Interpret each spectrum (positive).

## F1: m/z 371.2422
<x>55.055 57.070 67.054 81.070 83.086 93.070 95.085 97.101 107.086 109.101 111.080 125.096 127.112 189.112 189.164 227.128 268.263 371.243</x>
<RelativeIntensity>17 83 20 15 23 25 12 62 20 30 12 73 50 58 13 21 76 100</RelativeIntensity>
Best ion formula, uncertain: C20H35O6+. Estimated probability 0.88. Elutes at 6.0 min.
Fragment ions: m/z 55.055 C4H7+; m/z 57.070 C4H9+; m/z 67.054 C5H7+; m/z 81.070 C6H9+; m/z 83.086 C6H11+; m/z 93.070 C7H9+; m/z 95.085 C7H11+; m/z 97.101 C7H13+; m/z 107.086 C8H11+; m/z 109.101 C8H13+; m/z 111.080 C7H11O+; m/z 125.096 C8H13O+; m/z 127.112 C8H15O+; m/z 189.112 C9H17O4+ loss of C11H18O2; m/z 189.164 C14H21+ loss of C6H14O6; m/z 227.128 C12H19O4+ loss of C8H16O2; m/z 371.243 C20H35O6+ (precursor)

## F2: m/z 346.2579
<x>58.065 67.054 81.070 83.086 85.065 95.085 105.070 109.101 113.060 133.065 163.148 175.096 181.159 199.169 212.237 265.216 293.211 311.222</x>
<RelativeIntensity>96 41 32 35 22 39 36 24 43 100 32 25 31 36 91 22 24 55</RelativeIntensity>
Best ion formula, uncertain: C18H36NO5+. A better scan would help confirm this. Estimated probability 0.63. Elutes at 6.1 min.
Fragment ions: m/z 58.065 C3H8N+; m/z 67.054 C5H7+; m/z 81.070 C6H9+; m/z 83.086 C6H11+; m/z 85.065 C5H9O+; m/z 95.085 C7H11+; m/z 105.070 C8H9+; m/z 109.101 C8H13+; m/z 113.060 C6H9O2+; m/z 133.065 C9H9O+; m/z 163.148 C12H19+ loss of C6H17NO5; m/z 175.096 C8H15O4+ loss of C10H21NO; m/z 181.159 C12H21O+ loss of C6H15NO4; m/z 199.169 C12H23O2+ loss of C6H13NO3; m/z 212.237 C14H30N+ loss of C4H6O5; m/z 265.216 C17H29O2+ loss of CH7NO3; m/z 293.211 C18H29O3+ loss of 2 H2O + NH3; m/z 311.222 C18H31O4+ loss of H2O + NH3

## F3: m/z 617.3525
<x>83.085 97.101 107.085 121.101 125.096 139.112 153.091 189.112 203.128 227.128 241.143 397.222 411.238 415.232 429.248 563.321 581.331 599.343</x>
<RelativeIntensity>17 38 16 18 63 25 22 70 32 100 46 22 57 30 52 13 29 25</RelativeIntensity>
Best ion formula, uncertain: C31H53O12+. Elutes at 6.0 min.
Fragment ions: m/z 83.085 C6H11+; m/z 97.101 C7H13+; m/z 107.085 C8H11+; m/z 121.101 C9H13+; m/z 125.096 C8H13O+; m/z 139.112 C9H15O+; m/z 153.091 C9H13O2+; m/z 189.112 C9H17O4+; m/z 203.128 C10H19O4+; m/z 227.128 C12H19O4+; m/z 241.143 C13H21O4+; m/z 397.222 C21H33O7+; m/z 411.238 C22H35O7+; m/z 415.232 C21H35O8+; m/z 429.248 C22H37O8+ loss of C9H16O4; m/z 563.321 C31H47O9+ loss of 3 H2O; m/z 581.331 C31H49O10+ loss of 2 H2O; m/z 599.343 C31H51O11+ loss of H2O

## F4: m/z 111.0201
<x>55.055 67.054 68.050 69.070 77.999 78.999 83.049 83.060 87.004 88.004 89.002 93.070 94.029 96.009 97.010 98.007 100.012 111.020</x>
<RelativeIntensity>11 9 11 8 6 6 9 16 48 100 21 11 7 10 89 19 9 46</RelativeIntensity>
No confident formula. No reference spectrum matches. Elutes at 6.0 min.

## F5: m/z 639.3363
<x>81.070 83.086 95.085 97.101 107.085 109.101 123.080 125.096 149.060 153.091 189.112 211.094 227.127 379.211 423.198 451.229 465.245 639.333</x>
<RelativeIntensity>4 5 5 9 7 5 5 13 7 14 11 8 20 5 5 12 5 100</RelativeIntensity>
Small ions: 153.091 C9H13O2+, 125.096 C8H13O+, 123.080 C8H11O+, 109.101 C8H13+, 107.085 C8H11+, 97.101 C7H13+, 95.085 C7H11+, 83.086 C6H11+, 81.070 C6H9+. No confident formula. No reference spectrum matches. Elutes at 6.0 min.

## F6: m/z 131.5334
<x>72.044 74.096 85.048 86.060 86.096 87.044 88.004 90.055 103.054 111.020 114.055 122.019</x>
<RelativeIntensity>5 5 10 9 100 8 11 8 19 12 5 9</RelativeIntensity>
No confident formula. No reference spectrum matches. Elutes at 6.0 min.

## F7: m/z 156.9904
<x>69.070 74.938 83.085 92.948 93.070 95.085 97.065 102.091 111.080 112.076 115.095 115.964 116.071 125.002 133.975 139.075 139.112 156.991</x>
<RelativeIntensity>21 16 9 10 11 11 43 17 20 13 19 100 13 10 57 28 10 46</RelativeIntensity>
No confident formula. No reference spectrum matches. Elutes at 6.1 min.

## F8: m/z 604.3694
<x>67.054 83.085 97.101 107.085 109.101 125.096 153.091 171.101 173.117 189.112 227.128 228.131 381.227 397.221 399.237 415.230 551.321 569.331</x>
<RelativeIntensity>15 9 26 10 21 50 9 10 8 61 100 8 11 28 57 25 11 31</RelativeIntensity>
Best ion formula, uncertain: C30H54NO11+. Elutes at 6.1 min.
Fragment ions: m/z 67.054 C5H7+; m/z 83.085 C6H11+; m/z 97.101 C7H13+; m/z 107.085 C8H11+; m/z 109.101 C8H13+; m/z 125.096 C8H13O+; m/z 153.091 C9H13O2+; m/z 171.101 C9H15O3+; m/z 173.117 C9H17O3+; m/z 189.112 C9H17O4+; m/z 227.128 C12H19O4+; m/z 381.227 C21H33O6+; m/z 397.221 C21H33O7+; m/z 399.237 C21H35O7+; m/z 551.321 C30H47O9+ loss of 2 H2O + NH3; m/z 569.331 C30H49O10+ loss of H2O + NH3

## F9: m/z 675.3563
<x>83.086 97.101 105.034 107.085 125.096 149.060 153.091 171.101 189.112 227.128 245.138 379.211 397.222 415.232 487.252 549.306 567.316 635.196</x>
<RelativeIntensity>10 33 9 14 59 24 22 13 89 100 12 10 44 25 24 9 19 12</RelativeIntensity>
Best ion formula, uncertain: C33H55O14+. Another ion of the same compound would help confirm this. Estimated probability 0.58. Elutes at 6.0 min.
Fragment ions: m/z 83.086 C6H11+; m/z 97.101 C7H13+; m/z 105.034 C7H5O+; m/z 107.085 C8H11+; m/z 125.096 C8H13O+; m/z 149.060 C9H9O2+; m/z 153.091 C9H13O2+; m/z 171.101 C9H15O3+; m/z 189.112 C9H17O4+; m/z 227.128 C12H19O4+; m/z 245.138 C12H21O5+; m/z 379.211 C21H31O6+; m/z 397.222 C21H33O7+; m/z 415.232 C21H35O8+; m/z 487.252 C24H39O10+ loss of C9H16O4; m/z 549.306 C30H45O9+ loss of C3H10O5; m/z 567.316 C30H47O10+ loss of C3H8O4

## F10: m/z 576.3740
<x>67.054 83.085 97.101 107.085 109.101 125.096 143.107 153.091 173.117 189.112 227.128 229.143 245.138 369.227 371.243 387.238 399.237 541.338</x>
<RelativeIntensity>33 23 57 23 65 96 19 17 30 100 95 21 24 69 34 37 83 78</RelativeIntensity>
Best ion formula, uncertain: C29H54NO10+. Elutes at 6.1 min.
Fragment ions: m/z 67.054 C5H7+; m/z 83.085 C6H11+; m/z 97.101 C7H13+; m/z 107.085 C8H11+; m/z 109.101 C8H13+; m/z 125.096 C8H13O+; m/z 143.107 C8H15O2+; m/z 153.091 C9H13O2+; m/z 173.117 C9H17O3+; m/z 189.112 C9H17O4+; m/z 227.128 C12H19O4+; m/z 229.143 C12H21O4+; m/z 245.138 C12H21O5+; m/z 369.227 C20H33O6+; m/z 371.243 C20H35O6+; m/z 387.238 C20H35O7+ loss of C9H19NO3; m/z 399.237 C21H35O7+ loss of C8H19NO3; m/z 541.338 C29H49O9+ loss of H2O + NH3

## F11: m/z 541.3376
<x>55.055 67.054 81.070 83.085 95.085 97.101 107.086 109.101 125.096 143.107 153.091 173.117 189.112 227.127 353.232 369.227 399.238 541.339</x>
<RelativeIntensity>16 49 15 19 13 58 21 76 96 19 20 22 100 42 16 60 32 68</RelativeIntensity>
Best ion formula, uncertain: C29H49O9+. A better scan would help confirm this. Estimated probability 0.74. Elutes at 6.1 min.
Fragment ions: m/z 55.055 C4H7+; m/z 67.054 C5H7+; m/z 81.070 C6H9+; m/z 83.085 C6H11+; m/z 95.085 C7H11+; m/z 97.101 C7H13+; m/z 107.086 C8H11+; m/z 109.101 C8H13+; m/z 125.096 C8H13O+; m/z 143.107 C8H15O2+; m/z 153.091 C9H13O2+; m/z 173.117 C9H17O3+; m/z 189.112 C9H17O4+; m/z 227.127 C12H19O4+; m/z 353.232 C20H33O5+ loss of C9H16O4; m/z 369.227 C20H33O6+ loss of C9H16O3; m/z 399.238 C21H35O7+ loss of C8H14O2; m/z 541.339 C29H49O9+ (precursor)

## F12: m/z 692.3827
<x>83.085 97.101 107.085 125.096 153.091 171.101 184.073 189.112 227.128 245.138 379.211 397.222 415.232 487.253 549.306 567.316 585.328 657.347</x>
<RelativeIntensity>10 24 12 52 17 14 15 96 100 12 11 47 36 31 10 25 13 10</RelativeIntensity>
Ion C33H58NO14+, likely [M+NH4]+ of C33H54O14; structure open. Estimated probability 0.77. Elutes at 6.0 min.
Fragment ions: m/z 83.085 C6H11+; m/z 97.101 C7H13+; m/z 107.085 C8H11+; m/z 125.096 C8H13O+; m/z 153.091 C9H13O2+; m/z 171.101 C9H15O3+; m/z 184.073 C9H12O4+•; m/z 189.112 C9H17O4+; m/z 227.128 C12H19O4+; m/z 245.138 C12H21O5+; m/z 379.211 C21H31O6+; m/z 397.222 C21H33O7+; m/z 415.232 C21H35O8+; m/z 487.253 C24H39O10+; m/z 549.306 C30H45O9+ loss of C3H13NO5; m/z 567.316 C30H47O10+ loss of C3H11NO4; m/z 585.328 C30H49O11+ loss of C3H9NO3; m/z 657.347 C33H53O13+ loss of H2O + NH3

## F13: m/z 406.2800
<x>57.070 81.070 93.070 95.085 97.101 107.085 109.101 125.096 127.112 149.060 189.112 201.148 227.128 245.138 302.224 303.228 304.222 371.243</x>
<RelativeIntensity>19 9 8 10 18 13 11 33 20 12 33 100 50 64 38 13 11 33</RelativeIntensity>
Best ion formula, uncertain: C20H40NO7+. Elutes at 6.0 min.
Fragment ions: m/z 57.070 C4H9+; m/z 81.070 C6H9+; m/z 93.070 C7H9+; m/z 95.085 C7H11+; m/z 97.101 C7H13+; m/z 107.085 C8H11+; m/z 109.101 C8H13+; m/z 125.096 C8H13O+; m/z 127.112 C8H15O+; m/z 149.060 C9H9O2+; m/z 189.112 C9H17O4+; m/z 201.148 C11H21O3+; m/z 245.138 C12H21O5+ loss of C8H19NO2; m/z 371.243 C20H35O6+ loss of H2O + NH3

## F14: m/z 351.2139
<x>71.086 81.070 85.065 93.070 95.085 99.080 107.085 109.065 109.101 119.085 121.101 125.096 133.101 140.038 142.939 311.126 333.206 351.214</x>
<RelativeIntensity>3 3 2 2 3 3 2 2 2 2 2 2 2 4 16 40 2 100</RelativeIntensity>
Ion C18H32NaO5+, likely [M+Na]+ of C18H32O5; structure open. Elutes at 6.1 min.

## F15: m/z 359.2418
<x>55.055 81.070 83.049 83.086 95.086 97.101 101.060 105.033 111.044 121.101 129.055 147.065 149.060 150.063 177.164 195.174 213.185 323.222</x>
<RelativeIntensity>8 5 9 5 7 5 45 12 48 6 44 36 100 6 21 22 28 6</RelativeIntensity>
Ion C19H35O6+, likely [M+H]+ of C19H34O6; structure open. Estimated probability 0.82. Elutes at 6.0 min.
Fragment ions: m/z 55.055 C4H7+; m/z 81.070 C6H9+; m/z 83.049 C5H7O+; m/z 83.086 C6H11+; m/z 95.086 C7H11+; m/z 97.101 C7H13+; m/z 101.060 C5H9O2+; m/z 105.033 C7H5O+; m/z 111.044 C6H7O2+; m/z 121.101 C9H13+; m/z 129.055 C6H9O3+; m/z 147.065 C6H11O4+; m/z 149.060 C9H9O2+; m/z 177.164 C13H21+ loss of C6H14O6; m/z 195.174 C13H23O+ loss of C6H12O5; m/z 213.185 C13H25O2+ loss of C6H10O4; m/z 323.222 C19H31O4+ loss of 2 H2O

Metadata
Source given for the study: built environment
MS platform: Q Exactive
Surface location: door_handle_office
Material: metal surface swab
Setting: research building
Extract: 50% ethanol
Method: C18 positive ESI Q Exactive Plus
Dataset: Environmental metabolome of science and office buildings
